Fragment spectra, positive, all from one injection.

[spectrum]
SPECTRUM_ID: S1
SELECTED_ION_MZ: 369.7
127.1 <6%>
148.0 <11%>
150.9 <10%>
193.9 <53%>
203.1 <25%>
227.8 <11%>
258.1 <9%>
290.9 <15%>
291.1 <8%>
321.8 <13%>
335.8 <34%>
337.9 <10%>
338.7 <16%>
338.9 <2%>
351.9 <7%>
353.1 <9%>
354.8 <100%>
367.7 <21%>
Likely inorganic or metal-containing ion. It comes off at 84 s.

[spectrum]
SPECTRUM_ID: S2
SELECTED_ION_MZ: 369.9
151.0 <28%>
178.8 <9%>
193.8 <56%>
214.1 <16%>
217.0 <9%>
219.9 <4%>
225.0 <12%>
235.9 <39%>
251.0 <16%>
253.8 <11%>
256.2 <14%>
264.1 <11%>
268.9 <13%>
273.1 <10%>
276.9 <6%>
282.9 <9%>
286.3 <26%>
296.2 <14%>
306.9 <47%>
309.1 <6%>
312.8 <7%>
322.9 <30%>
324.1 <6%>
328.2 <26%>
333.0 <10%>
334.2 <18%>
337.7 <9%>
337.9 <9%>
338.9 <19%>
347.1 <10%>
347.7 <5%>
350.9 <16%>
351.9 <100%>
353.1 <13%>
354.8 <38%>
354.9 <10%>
Likely inorganic or metal-containing ion. It comes off at 165 s.

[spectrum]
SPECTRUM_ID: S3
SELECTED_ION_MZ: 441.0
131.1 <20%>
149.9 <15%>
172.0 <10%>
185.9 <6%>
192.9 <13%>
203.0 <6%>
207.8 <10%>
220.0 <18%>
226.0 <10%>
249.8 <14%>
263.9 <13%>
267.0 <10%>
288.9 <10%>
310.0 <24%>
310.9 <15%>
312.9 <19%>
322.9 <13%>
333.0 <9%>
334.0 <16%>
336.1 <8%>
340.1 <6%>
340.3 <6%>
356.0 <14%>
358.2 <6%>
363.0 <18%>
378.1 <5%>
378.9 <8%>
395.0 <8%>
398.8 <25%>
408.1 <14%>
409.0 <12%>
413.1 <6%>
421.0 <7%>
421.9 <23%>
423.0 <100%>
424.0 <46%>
Likely inorganic or metal-containing ion. It comes off at 212 s.

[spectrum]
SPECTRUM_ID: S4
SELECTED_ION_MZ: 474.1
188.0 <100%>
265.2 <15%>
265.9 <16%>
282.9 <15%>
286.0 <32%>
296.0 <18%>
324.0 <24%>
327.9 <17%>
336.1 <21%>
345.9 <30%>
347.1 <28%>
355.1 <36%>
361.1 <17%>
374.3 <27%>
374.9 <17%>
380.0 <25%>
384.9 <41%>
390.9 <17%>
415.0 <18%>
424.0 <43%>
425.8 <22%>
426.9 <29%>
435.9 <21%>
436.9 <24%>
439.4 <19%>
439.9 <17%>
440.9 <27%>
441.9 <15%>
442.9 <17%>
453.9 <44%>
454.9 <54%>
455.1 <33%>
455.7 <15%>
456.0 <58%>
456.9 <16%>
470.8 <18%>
Likely inorganic or metal-containing ion. It comes off at 256 s.

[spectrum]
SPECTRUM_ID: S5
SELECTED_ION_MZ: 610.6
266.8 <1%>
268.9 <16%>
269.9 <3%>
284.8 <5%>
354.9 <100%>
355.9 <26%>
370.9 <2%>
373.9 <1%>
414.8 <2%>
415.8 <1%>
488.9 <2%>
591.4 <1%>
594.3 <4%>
Likely inorganic or metal-containing ion. It comes off at 827 s.

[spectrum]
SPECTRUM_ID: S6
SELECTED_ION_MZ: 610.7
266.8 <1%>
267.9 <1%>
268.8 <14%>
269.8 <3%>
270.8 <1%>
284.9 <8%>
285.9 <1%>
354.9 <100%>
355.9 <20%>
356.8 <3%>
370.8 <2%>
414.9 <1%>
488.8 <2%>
Likely inorganic or metal-containing ion. It comes off at 835 s.

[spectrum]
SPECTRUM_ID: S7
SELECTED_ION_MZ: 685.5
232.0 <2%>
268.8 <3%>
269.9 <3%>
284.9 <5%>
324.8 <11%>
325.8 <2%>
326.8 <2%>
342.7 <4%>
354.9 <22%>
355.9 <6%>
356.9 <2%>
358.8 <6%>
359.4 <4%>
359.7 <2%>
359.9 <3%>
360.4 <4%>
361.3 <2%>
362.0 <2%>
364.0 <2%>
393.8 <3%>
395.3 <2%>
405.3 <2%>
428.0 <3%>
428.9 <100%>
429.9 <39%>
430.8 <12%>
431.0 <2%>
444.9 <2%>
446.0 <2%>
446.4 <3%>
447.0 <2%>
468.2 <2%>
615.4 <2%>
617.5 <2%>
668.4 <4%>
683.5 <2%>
Likely inorganic or metal-containing ion. It comes off at 910 s.

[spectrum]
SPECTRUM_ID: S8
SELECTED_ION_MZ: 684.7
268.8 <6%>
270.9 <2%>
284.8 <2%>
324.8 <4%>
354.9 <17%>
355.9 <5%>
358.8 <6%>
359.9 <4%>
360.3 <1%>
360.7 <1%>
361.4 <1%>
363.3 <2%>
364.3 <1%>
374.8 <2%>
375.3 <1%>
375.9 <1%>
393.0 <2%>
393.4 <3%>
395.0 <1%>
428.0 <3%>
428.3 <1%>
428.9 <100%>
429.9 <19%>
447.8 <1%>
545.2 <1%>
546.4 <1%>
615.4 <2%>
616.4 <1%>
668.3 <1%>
Likely inorganic or metal-containing ion. It comes off at 946 s.

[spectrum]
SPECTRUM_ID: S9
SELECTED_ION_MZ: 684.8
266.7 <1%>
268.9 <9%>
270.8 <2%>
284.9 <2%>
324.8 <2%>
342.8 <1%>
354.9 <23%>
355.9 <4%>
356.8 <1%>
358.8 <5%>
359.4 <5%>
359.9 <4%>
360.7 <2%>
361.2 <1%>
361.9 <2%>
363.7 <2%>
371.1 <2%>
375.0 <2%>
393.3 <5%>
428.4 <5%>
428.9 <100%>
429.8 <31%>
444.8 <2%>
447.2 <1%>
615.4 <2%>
Likely inorganic or metal-containing ion. It comes off at 955 s.

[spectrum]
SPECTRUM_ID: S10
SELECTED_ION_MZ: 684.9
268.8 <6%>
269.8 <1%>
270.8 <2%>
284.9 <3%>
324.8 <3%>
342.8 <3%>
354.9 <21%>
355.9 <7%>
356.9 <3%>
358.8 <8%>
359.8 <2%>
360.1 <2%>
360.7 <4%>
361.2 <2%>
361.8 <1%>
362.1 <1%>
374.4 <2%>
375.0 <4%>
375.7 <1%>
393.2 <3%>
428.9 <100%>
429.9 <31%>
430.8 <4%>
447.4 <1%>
Likely inorganic or metal-containing ion. It comes off at 1003 s.

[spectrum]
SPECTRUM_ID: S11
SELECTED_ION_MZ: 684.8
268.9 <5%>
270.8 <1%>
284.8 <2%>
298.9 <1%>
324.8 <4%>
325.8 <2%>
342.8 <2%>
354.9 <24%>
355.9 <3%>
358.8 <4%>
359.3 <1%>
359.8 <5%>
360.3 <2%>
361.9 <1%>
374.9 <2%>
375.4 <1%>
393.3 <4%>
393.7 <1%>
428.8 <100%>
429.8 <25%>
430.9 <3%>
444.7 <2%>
Likely inorganic or metal-containing ion. It comes off at 1011 s.

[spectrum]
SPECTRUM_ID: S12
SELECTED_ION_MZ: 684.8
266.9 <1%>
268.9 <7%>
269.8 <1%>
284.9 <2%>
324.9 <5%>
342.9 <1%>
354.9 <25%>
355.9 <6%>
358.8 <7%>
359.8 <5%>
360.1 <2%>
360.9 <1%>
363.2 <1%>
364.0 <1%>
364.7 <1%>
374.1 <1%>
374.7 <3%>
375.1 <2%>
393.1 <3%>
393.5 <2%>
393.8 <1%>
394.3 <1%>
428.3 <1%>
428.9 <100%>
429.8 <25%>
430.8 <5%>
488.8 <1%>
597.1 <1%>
Likely inorganic or metal-containing ion. It comes off at 1031 s.

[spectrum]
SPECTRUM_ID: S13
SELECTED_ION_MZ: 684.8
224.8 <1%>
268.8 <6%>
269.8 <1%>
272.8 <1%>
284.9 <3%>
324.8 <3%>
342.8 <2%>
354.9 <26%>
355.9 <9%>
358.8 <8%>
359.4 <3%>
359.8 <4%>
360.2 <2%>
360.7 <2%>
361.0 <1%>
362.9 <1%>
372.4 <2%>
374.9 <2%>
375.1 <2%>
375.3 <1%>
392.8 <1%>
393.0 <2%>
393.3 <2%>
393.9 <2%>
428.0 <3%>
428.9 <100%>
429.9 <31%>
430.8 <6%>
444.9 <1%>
Likely inorganic or metal-containing ion. It comes off at 1042 s.

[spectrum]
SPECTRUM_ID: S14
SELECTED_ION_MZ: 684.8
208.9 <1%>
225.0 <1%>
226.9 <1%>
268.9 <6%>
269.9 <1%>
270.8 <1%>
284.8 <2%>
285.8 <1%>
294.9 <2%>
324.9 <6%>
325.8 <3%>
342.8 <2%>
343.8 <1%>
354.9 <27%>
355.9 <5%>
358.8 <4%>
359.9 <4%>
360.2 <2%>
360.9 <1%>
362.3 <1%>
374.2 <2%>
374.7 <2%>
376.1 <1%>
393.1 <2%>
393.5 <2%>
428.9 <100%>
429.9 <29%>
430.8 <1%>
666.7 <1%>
Likely inorganic or metal-containing ion. It comes off at 1049 s.

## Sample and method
Sample origin: Fungi
Acquired on: amaZon X
Preparation in this study: Crude extracts of fungal strains in pure culture analysed by UPLC-ESI-MS/MS on an amaZon X ion trap.
Run details: material: crude extract of pure fungal culture; setting: root endosphere isolate; method: UPLC-ESI-MS/MS, amaZon X
Title: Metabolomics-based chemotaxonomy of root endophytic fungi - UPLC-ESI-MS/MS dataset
Keywords: Endophytes, Fungi
